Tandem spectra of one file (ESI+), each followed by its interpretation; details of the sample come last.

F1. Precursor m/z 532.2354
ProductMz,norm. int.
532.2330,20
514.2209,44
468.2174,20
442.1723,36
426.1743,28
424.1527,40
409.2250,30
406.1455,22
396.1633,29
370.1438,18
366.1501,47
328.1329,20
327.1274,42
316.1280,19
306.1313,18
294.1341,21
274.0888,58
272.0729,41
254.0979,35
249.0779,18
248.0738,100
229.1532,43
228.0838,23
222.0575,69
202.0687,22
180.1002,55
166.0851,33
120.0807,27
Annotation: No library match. Formula: undetermined. Mass differences fit CH2O2 + H2O to 468.2174. Low-mass fragments fit 120.0807 C8H10N+. Retention time: 5.0 min.

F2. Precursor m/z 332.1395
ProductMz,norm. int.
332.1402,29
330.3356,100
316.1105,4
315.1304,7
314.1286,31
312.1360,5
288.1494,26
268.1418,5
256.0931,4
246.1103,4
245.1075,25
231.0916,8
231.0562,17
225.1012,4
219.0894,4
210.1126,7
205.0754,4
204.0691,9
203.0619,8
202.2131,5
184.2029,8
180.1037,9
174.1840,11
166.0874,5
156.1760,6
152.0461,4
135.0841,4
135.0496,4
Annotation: C17H19FN3O3+; most likely C17H18FN3O3 as [M+H]+. No structure assigned. Retention time: 5.0 min.

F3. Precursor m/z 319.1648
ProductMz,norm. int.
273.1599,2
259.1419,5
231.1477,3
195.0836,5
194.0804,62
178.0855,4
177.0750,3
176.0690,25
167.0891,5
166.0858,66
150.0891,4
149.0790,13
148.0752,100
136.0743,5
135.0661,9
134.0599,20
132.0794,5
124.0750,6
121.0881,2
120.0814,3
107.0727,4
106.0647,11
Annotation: C17H23N2O4+; most likely C17H22N2O4 as [M+H]+. No structure assigned. Retention time: 5.0 min.
Peak assignments: 106.0647 = C7H8N+; 124.0750 = C7H10NO+ (loss of C10H13NO3); 132.0794 = C9H10N+ (loss of C8H13NO4); 134.0599 = C8H8NO+ (loss of C9H15NO3); 136.0743 = C8H10NO+ (loss of C9H13NO3); 148.0752 = C9H10NO+ (loss of C8H13NO3); 166.0858 = C9H12NO2+ (loss of C8H11NO2); 194.0804 = C10H12NO3+ (loss of C7H11NO); 259.1419 = C15H19N2O2+ (loss of C2H4O2)

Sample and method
Listed for the study as a whole: Homo sapiens, Rattus norvegicus
MS platform: maXis
Preparation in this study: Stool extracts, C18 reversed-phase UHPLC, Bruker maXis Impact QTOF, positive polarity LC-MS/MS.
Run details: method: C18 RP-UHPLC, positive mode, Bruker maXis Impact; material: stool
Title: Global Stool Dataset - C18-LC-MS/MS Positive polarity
Tags: Stool
